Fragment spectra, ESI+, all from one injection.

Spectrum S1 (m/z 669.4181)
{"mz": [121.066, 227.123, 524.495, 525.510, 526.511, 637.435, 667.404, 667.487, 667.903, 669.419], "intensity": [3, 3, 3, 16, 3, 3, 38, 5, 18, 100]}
Tentative composition C34H62NaO11+. Another ion of the same compound would help confirm this. Eluted at 8.9 min.

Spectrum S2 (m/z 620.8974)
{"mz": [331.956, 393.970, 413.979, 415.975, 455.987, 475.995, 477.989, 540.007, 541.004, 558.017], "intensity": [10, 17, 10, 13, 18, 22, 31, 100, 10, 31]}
Likely inorganic or metal-containing ion. Eluted at 8.9 min.

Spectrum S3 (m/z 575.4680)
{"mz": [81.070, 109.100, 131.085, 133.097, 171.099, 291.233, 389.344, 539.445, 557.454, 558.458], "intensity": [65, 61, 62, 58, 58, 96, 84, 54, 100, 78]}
Tentative composition C36H63O5+. Eluted at 9.0 min.

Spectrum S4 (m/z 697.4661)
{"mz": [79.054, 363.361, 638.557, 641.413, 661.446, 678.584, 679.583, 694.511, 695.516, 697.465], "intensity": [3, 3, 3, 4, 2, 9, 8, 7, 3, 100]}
Tentative composition C40H66NaO8+. Another ion of the same compound would help confirm this. Eluted at 9.0 min.

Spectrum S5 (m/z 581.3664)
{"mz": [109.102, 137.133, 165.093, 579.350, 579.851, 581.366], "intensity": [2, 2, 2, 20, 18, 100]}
Tentative composition C40H45N4+. A better scan would help confirm this. Eluted at 9.0 min.

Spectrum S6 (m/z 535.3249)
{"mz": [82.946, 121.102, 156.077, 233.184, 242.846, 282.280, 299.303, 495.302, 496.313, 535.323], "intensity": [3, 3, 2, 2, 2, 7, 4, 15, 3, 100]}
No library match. No formula scored well. Low-mass fragments fit 156.077 C6H10N3O2+, 121.102 C9H13+. Eluted at 9.0 min.

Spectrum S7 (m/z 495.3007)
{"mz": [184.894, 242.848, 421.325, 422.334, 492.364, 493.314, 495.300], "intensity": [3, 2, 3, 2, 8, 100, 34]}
Tentative composition C33H39N2O2+. A better scan would help confirm this. Much of the strong signal is not assigned to this ion. Eluted at 9.0 min.

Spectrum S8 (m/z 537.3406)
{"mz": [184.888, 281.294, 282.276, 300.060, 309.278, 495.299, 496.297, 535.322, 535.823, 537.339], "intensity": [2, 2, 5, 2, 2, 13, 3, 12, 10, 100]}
Tentative composition C28H50NaO8+. Another ion of the same compound would help confirm this. Eluted at 9.0 min.

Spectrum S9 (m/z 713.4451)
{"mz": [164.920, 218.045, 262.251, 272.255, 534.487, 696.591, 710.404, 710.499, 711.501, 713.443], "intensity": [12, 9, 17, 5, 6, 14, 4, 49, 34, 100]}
Tentative composition C36H66NaO12+. Another ion of the same compound would help confirm this. Much of the strong signal is not assigned to this ion. Eluted at 9.2 min.

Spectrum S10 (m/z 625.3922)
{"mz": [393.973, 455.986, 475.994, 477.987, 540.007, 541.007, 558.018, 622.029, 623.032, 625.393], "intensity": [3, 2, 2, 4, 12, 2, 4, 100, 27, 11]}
Tentative composition C32H58NaO10+. Another ion of the same compound would help confirm this. Much of the strong signal is not assigned to this ion. Eluted at 9.3 min.

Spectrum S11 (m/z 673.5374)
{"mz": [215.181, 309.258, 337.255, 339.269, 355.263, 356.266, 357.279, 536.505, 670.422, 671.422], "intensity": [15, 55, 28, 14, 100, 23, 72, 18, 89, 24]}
Tentative composition C42H73O6+. Class: Steroids and steroid derivatives. Eluted at 9.3 min.

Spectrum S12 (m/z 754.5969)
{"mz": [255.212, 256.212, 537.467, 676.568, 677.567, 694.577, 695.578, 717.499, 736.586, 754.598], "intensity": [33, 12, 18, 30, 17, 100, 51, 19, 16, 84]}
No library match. No formula scored well. Mass differences fit H2O to 736.586, C2H4O2 to 694.577. Eluted at 9.4 min.

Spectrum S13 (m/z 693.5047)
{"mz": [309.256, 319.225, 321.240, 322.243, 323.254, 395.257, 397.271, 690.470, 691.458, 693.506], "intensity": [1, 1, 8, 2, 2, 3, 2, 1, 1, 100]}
C42H70NaO6+; most likely C42H70O6 as [M+Na]+. No structure assigned. Class: Steroids and steroid derivatives. Another ion of the same compound would help confirm this. Eluted at 9.4 min.

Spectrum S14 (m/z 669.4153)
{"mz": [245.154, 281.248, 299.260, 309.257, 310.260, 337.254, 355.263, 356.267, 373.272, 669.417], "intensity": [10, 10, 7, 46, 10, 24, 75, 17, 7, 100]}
Likely siloxane background ion. A better scan would help confirm this. Eluted at 9.4 min.

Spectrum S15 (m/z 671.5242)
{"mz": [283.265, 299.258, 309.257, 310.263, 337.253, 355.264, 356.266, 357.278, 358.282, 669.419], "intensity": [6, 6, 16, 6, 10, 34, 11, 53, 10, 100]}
Ion formula C42H71O6+; adduct and structure open. A better scan would help confirm this. Eluted at 9.4 min.

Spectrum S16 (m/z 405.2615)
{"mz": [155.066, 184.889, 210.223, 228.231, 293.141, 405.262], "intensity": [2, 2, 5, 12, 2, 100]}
Tentative composition C22H38NaO5+. A better scan would help confirm this. Eluted at 9.5 min.

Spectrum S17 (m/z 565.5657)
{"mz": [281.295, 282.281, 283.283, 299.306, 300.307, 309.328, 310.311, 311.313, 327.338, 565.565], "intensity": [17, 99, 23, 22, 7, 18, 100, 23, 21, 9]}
[M+H]+ of C36H72N2O2; probably N-[2-(hexadecanoylamino)ethyl]octadecanamide, CCCCCCCCCCCCCCCCCC(=O)NCCNC(=O)CCCCCCCCCCCCCCC or a near isomer. Class: Fatty Acyls. Eluted at 9.5 min.
Candidates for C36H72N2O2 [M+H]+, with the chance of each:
- N-[2-(hexadecanoylamino)ethyl]octadecanamide, CCCCCCCCCCCCCCCCCC(=O)NCCNC(=O)CCCCCCCCCCCCCCC (73%)
- none of these (27%)

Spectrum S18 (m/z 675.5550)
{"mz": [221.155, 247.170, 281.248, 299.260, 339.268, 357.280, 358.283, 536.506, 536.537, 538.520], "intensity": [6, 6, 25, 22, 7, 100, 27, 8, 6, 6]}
C42H75O6+; most likely C42H74O6 as [M+H]+. No structure assigned. A better scan would help confirm this. Eluted at 9.5 min.
Candidates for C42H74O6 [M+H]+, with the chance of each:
- CCCCCCC(O)CCCCCCCCCCC(=O)OC1CCC2(C)C(CCC3C2CC(O)C2(C)C(C(C)CCC(=O)O)CCC32)C1 (in silico) (6%)
- CCCCCCC(O)CCCCCCCCCCC(=O)OC1CCC2(C)C(C1)CC(O)C1C2CCC2(C)C(C(C)CCC(=O)O)CCC12 (in silico) (4%)
- none of these (90%)

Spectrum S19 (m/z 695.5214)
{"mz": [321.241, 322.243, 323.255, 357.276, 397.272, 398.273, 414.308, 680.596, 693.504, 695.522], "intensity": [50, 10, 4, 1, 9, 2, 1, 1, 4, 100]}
Tentative composition C42H72NaO6+. A better scan would help confirm this. Eluted at 9.5 min.

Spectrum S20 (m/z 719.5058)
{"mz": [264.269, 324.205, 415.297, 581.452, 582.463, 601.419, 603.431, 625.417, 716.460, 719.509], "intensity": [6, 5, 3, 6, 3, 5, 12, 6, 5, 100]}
Tentative composition C40H72NaO9+. Another ion of the same compound would help confirm this. Eluted at 9.5 min.

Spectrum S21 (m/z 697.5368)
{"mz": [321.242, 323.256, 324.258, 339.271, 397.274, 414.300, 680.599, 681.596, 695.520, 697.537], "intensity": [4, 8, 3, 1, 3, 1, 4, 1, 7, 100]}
C42H74NaO6+; most likely C42H74O6 as [M+Na]+. No structure assigned. Class: Steroids and steroid derivatives. A better scan would help confirm this. Eluted at 9.6 min.
Candidates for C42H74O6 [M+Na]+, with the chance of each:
- CCCCCCC(O)CCCCCCCCCCC(=O)OC1CCC2(C)C(CCC3C2CC(O)C2(C)C(C(C)CCC(=O)O)CCC32)C1 (in silico) (10%)
- CCCCCCC(O)CCCCCCCCCCC(=O)OC1CCC2(C)C(C1)CC(O)C1C2CCC2(C)C(C(C)CCC(=O)O)CCC12 (in silico) (3%)
- none of these (87%)

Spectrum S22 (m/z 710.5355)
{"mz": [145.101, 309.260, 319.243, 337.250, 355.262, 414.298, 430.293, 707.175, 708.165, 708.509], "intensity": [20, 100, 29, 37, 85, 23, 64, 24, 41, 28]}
C44H72NO6+; most likely C44H71NO6 as [M+H]+. No structure assigned. Eluted at 9.6 min.

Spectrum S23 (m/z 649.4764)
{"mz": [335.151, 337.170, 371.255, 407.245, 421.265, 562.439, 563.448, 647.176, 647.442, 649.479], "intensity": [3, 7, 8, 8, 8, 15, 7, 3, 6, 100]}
Ion formula C35H66N2NaO7+; adduct and structure open. A better scan would help confirm this. Eluted at 9.6 min.

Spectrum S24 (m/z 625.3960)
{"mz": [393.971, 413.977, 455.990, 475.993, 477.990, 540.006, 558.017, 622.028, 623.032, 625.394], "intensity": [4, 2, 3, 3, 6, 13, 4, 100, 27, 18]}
Tentative composition C34H57O10+. The call may need more than this one scan. Much of the strong signal is not assigned to this ion. Eluted at 9.6 min.

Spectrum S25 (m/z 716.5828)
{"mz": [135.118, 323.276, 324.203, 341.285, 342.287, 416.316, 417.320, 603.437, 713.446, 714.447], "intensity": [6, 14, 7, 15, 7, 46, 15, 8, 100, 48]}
Tentative composition C44H78NO6+. A better scan would help confirm this. Much of the strong signal is not assigned to this ion. Eluted at 9.7 min.

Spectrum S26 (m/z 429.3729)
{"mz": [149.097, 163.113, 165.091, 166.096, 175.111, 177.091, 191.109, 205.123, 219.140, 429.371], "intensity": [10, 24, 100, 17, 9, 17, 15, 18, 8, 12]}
C29H49O2+; most likely C29H48O2 as [M+H]+. No structure assigned. Class: Prenol lipids. A better scan would help confirm this. Eluted at 9.7 min.
Candidates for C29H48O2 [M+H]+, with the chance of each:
- Cc1c(C)c2c(c(C)c1O)CCC(C)(C=CCC(C)CCCC(C)CCCC(C)C)O2 (20%)
- Cc1c(C)c2c(c(C)c1O)CCC(C)(CCCC(C)CCCC(C)CCC1CC1C)O2 (3%)
- C=C(C)C(CCC(C)CCCC(C)C)CCC1(C)CCc2c(C)c(O)c(C)c(C)c2O1 (3%)
- none of these (74%)

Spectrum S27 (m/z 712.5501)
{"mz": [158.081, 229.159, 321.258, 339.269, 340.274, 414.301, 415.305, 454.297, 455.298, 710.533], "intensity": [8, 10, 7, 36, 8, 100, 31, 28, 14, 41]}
[M+H]+ of C44H73NO6; a weak lead is CCCCCC=CCC=CCCCCCCCC(=O)OC1CCC2(C)C(CCC3C2CC(O)C2(C)C(C(C)CCC(=O)NCC(=O)O)CCC32)C1 or something close to it. Class: Steroids and steroid derivatives. Eluted at 9.8 min.
Candidates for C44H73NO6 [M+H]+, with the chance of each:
- CCCCCC=CCC=CCCCCCCCC(=O)OC1CCC2(C)C(CCC3C2CC(O)C2(C)C(C(C)CCC(=O)NCC(=O)O)CCC32)C1 (56%)
- none of these (44%)

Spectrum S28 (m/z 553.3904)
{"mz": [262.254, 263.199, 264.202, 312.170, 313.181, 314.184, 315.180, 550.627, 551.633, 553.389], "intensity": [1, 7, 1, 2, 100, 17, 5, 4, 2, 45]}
C30H58NaO5S+; most likely C30H58O5S as [M+Na]+. No structure assigned. Eluted at 9.8 min.
Candidates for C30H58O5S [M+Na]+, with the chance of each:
- Didodecyl 3,3'-sulphinylbispropionate, CCCCCCCCCCCCOC(=O)CC[S+]([O-])CCC(=O)OCCCCCCCCCCCC (37%)
- none of these (63%)

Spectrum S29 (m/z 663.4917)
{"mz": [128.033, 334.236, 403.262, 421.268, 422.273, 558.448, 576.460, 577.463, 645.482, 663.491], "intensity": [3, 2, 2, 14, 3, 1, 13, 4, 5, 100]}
[M+Na]+ of C36H68N2O7; a weak lead is Topostin D (D640), CCCCCCCCCCCCCC(CC(=O)NCC(=O)NC(CO)C(=O)O)OC(=O)CCCCCCCCCCCC(C)C or something close to it. Class: Carboxylic acids and derivatives. Eluted at 9.8 min.
Candidates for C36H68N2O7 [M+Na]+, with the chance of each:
- CC(C)CCCCCCCCCCCC(=O)OC(CCCCCCCCCCC(C)C)CC(=O)NCC(=O)NC(CO)C(=O)O (30%)
- Topostin D (D640), CCCCCCCCCCCCCC(CC(=O)NCC(=O)NC(CO)C(=O)O)OC(=O)CCCCCCCCCCCC(C)C (11%)
- NAGlySer 15:0/16:0, CCCCCCCCCCCCCCC(=O)OC(CCCCCCCC)CCCCCCC(=O)NCC(=O)NC(CO)C(=O)O (4%)
- CC(C)CCCCCCCCCCCC(CC(=O)NCC(=O)NC(CO)C(=O)O)OC(=O)CCCCCCCCCCC(C)C (in silico) (3%)
- none of these (52%)

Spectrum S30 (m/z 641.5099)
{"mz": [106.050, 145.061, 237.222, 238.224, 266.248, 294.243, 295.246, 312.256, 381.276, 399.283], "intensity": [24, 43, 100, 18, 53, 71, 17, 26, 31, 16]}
C36H69N2O7+; most likely C36H68N2O7 as [M+H]+. No structure assigned. Class: Carboxylic acids and derivatives. Eluted at 9.8 min.
Candidates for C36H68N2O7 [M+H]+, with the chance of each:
- Topostin D (D640), CCCCCCCCCCCCCC(CC(=O)NCC(=O)NC(CO)C(=O)O)OC(=O)CCCCCCCCCCCC(C)C (21%)
- CC(C)CCCCCCCCCCCC(=O)OC(CCCCCCCCCCC(C)C)CC(=O)NCC(=O)NC(CO)C(=O)O (20%)
- NAGlySer 15:0/16:0, CCCCCCCCCCCCCCC(=O)OC(CCCCCCCC)CCCCCCC(=O)NCC(=O)NC(CO)C(=O)O (13%)
- none of these (46%)

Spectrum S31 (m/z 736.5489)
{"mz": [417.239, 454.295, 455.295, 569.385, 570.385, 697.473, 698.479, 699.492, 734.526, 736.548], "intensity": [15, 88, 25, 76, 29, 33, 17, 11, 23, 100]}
C44H75NNaO6+; most likely C44H75NO6 as [M+Na]+. No structure assigned. Class: Steroids and steroid derivatives. A better scan would help confirm this. Eluted at 9.9 min.
Candidates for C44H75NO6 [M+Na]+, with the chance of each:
- CCCCCCCCC=CCCCCCCCC(=O)OC1CCC2(C)C(CCC3C2CC(O)C2(C)C(C(C)CCC(=O)NCC(=O)O)CCC32)C1 (in silico) (7%)
- CCCCCCCCC=CCCCCCCCC(=O)OC1CC2C(CCC3CC(O)CCC32C)C2CCC(C(C)CCC(=O)NCC(=O)O)C12C (in silico) (4%)
- none of these (89%)

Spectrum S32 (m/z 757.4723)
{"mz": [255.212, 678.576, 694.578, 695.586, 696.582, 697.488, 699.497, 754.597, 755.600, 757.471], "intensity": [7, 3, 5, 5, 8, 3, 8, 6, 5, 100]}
Tentative composition C38H70NaO13+. Another ion of the same compound would help confirm this. Eluted at 9.9 min.

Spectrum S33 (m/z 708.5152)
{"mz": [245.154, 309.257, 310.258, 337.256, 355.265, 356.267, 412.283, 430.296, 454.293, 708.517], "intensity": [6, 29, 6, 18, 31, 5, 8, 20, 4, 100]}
Tentative composition C42H71NNaO6+. Another ion of the same compound would help confirm this. Eluted at 9.9 min.

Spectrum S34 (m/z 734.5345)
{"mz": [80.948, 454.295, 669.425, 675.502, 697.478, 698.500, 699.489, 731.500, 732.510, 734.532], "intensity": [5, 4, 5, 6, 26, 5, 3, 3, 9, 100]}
Tentative composition C44H73NNaO6+. A better scan would help confirm this. Eluted at 10.0 min.

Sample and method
Organism or sample type: Homo sapiens
Acquired on: maXis
Preparation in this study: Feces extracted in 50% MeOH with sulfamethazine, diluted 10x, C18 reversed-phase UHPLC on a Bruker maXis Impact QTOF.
Sample: method: C18 RP-UHPLC, Bruker maXis Impact; clinical group: HIV infection with opioid and methamphetamine addiction; treatment: with buffer; material: feces; extract: 50% methanol
Dataset: SEED - HNRC MIBI HIV fecal samples 04042019
Keywords: CMI, SEED, HIV, fecal, Human
Accession: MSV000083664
